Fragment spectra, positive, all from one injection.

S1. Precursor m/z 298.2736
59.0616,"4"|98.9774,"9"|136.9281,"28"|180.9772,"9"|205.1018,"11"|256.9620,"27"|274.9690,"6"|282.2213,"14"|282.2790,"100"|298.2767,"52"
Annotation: Ion formula C18H36NO2+; adduct and structure open. Elutes at 116 s.

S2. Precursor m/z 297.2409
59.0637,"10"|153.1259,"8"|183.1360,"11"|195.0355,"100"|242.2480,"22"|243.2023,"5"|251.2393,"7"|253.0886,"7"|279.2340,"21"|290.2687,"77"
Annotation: Best ion formula, uncertain: C18H33O3+. Much of the strong signal is not assigned to this ion. Elutes at 51 s.

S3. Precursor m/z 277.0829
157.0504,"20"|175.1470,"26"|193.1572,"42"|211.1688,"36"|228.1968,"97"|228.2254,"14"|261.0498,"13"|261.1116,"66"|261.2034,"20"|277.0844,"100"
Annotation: Best ion formula, uncertain: C13H18KO4+. This ion alone may not settle the call. Much of the strong signal is not assigned to this ion. Elutes at 34 s.

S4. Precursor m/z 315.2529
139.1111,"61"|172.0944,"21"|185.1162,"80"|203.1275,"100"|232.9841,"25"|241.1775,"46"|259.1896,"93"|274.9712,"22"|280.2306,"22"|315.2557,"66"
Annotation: No formula scored well. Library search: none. Elutes at 145 s.

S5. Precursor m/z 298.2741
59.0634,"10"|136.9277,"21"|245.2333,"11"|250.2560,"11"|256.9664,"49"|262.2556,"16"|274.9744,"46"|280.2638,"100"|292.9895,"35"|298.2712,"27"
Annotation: Ion C18H36NO2+, likely [M+H]+ of C18H35NO2; structure open. Elutes at 84 s.

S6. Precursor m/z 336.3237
135.1168,"6" "C10H15+"|151.0965,"10"|221.2267,"6" "C16H29+"|254.2462,"6"|301.2880,"27" "C22H37+"|319.2991,"60" "C22H39O+"|333.2284,"7"|333.2988,"10"|333.3342,"16"|336.3265,"100" "precursor"
Annotation: Best ion formula, uncertain: C22H42NO+. This scan alone may not settle the call. Elutes at 110 s.

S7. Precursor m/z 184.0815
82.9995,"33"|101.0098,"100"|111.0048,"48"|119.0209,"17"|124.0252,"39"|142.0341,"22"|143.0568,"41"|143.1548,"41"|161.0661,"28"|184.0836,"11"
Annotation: Losses from the precursor: C3H6 to 142.0341. No formula scored well. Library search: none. Elutes at 41 s.

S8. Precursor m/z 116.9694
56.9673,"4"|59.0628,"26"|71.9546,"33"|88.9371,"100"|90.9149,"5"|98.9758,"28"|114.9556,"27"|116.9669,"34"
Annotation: Likely inorganic or metal-containing ion. Elutes at 63 s.

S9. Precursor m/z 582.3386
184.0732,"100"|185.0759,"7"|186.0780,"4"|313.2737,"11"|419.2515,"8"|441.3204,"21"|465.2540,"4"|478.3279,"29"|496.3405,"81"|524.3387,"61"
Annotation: Losses from the precursor: C3H2O3 to 496.3405, C2H8NO4P to 441.3204. No formula scored well. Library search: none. Elutes at 99 s.

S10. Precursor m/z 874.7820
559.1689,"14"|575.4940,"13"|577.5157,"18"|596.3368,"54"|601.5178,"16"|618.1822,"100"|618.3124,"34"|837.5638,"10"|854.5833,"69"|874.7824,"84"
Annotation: Best ion formula, uncertain: C55H104NO6+. Much of the strong signal is not assigned to this ion. Elutes at 78 s.

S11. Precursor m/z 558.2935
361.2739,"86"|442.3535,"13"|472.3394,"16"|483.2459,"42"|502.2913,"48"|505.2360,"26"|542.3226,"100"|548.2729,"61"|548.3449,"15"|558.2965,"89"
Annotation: Best ion formula, uncertain: C26H50KNO7P+. This ion alone may not settle the call. Elutes at 77 s.

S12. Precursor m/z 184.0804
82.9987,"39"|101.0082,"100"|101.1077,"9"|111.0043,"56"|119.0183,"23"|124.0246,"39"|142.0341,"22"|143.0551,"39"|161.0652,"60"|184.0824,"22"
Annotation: Losses from the precursor: C3H6 to 142.0341. No formula scored well. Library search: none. Elutes at 61 s.

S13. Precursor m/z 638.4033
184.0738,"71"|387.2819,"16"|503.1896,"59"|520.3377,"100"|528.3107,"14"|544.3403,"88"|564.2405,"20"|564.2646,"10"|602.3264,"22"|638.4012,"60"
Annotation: Ranked ion formulas (unconfirmed): C38H56NO7+, score 0.29. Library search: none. Elutes at 75 s.

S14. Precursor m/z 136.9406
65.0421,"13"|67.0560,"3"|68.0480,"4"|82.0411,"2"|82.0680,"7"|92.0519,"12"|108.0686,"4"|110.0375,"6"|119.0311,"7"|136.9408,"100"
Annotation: No formula scored well. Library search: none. Elutes at 26 s.

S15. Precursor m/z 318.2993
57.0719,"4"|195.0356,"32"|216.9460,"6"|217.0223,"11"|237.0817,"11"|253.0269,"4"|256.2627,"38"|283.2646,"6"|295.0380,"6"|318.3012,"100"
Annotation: Ion formula C18H40NO3+; adduct and structure open. Elutes at 67 s.

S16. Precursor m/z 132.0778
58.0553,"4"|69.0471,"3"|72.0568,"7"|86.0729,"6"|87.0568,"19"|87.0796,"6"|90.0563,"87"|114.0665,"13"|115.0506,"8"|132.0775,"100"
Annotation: Losses from the precursor: CH3NO to 87.0568. Low-mass fragments fit 115.0506 C4H7N2O2+. No formula scored well. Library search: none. Elutes at 21 s.

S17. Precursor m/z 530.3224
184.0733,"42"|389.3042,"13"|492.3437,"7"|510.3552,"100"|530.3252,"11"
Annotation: Best ion formula, uncertain: C27H49NO7P+. Much of the strong signal is not assigned to this ion. Elutes at 112 s.

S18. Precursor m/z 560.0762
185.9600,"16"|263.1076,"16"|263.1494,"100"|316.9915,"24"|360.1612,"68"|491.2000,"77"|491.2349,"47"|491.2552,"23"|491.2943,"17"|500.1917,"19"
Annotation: Ion formula C15H24N5O14P2+; adduct and structure open. This scan alone may not settle the call. Elutes at 22 s.

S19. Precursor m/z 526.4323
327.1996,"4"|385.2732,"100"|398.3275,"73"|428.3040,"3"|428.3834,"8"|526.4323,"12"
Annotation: Ranked ion formulas (unconfirmed): C33H56N3O2+, score 0.26. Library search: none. Elutes at 70 s.

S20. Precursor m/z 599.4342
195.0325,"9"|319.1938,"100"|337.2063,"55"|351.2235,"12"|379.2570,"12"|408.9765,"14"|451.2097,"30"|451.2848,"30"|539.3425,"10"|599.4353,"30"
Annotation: Best ion formula, uncertain: C30H63O11+. This spectrum alone may not be enough to confirm it. Much of the strong signal is not assigned to this ion. Elutes at 118 s.

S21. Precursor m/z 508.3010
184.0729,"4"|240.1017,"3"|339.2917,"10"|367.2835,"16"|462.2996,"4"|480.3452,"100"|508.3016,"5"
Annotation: Best ion formula, uncertain: C24H47NO8P+. Much of the strong signal is not assigned to this ion. Elutes at 115 s.

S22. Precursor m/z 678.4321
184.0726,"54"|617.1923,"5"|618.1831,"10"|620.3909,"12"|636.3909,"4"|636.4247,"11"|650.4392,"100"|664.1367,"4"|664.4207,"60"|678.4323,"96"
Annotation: Losses from the precursor: CO to 650.4392, C2H2O to 636.4247. Ranked ion formulas (unconfirmed): C34H65NO10P+, score 0.57; C39H61NNaO7+, score 0.09. The first would be C34H64NO10P as [M+H]+. Assuming C34H65NO10P+: fragment formulas: 664.4207 C33H63NO10P+, 650.4392 C33H65NO9P+, 636.4247 C32H63NO9P+, 620.3909 C31H59NO9P+, 184.0726 C5H15NO4P+. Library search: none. Elutes at 134 s.

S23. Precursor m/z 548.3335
104.1073,"41" "C5H14NO+"|184.0732,"66" "C5H15NO4P+"|283.2652,"34"|333.3022,"18" "C19H41O4+"|402.3569,"39" "C23H48NO4+"|409.3326,"57" "C25H45O4+"|467.3813,"27"|489.2373,"100"|492.2791,"19"|546.5840,"22"
Annotation: Best ion formula, uncertain: C27H51NO8P+. Elutes at 120 s.
Structure candidates for C27H51NO8P [M]+, most likely first: CIML D, CC1CCCCCCCCCCCCC(O)C2OC2C(OP(=O)(O)OCC[N+](C)(C)C)C=CC=C(O)O1: 6% | other: 94%

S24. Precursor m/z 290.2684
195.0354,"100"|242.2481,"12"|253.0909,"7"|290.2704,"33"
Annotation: Best ion formula, uncertain: C16H36NO3+. This ion alone may not settle the call. Much of the strong signal is not assigned to this ion. Elutes at 51 s.

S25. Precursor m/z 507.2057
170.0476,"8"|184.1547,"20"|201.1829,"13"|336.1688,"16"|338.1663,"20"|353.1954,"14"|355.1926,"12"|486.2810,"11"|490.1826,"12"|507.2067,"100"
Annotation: Losses from the precursor: NH3 to 490.1826. No formula scored well. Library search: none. Elutes at 35 s.

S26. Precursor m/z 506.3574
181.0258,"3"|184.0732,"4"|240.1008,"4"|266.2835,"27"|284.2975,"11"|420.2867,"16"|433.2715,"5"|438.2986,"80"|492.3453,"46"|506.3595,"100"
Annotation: Losses from the precursor: C5H8 to 438.2986. Ranked ion formulas (unconfirmed): C28H48N3O5+, score 0.24. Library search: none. Elutes at 122 s.

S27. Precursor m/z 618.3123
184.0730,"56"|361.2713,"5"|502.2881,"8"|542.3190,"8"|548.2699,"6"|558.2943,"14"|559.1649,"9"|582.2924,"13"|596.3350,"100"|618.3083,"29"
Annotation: Losses from the precursor: 2 H2O to 582.2924, C2H4O2 to 558.2943. No formula scored well. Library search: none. Elutes at 78 s.

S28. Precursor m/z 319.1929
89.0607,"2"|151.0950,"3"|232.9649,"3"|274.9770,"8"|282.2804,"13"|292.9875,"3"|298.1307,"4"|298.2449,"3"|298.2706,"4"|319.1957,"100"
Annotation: Low-mass fragments fit 89.0607 C4H9O2+. Commonly read as 89.0607 (polyethylene glycol unit), though other structures fit. No formula scored well. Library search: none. Elutes at 117 s.

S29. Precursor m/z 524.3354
184.0738,"100" "C5H15NO4P+"|313.2730,"9" "C19H37O3+"|419.2558,"3"|478.3276,"20" "C24H49NO6P+"|496.3405,"48" "C24H51NO7P+"|524.3367,"14" "precursor"
Annotation: Ion C25H51NO8P+, likely [M+H]+ of C25H50NO8P; structure open. This scan alone may not settle the call. Elutes at 99 s.

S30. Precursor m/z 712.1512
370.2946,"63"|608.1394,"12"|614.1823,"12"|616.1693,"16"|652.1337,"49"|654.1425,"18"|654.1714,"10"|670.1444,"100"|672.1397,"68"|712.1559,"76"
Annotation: Losses from the precursor: C2H2O to 670.1444, C2H4O2 to 652.1337. No formula scored well. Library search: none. Elutes at 50 s.

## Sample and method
Sample origin: Rattus norvegicus
Preparation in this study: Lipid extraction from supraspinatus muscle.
This injection: material: supraspinatus muscle; setting: left shoulder; time: 60 days after surgery; health: rotator cuff tear
Data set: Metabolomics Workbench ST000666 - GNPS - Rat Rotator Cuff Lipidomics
Keywords: Metabolomics Workbench, ST000666, MS analysis
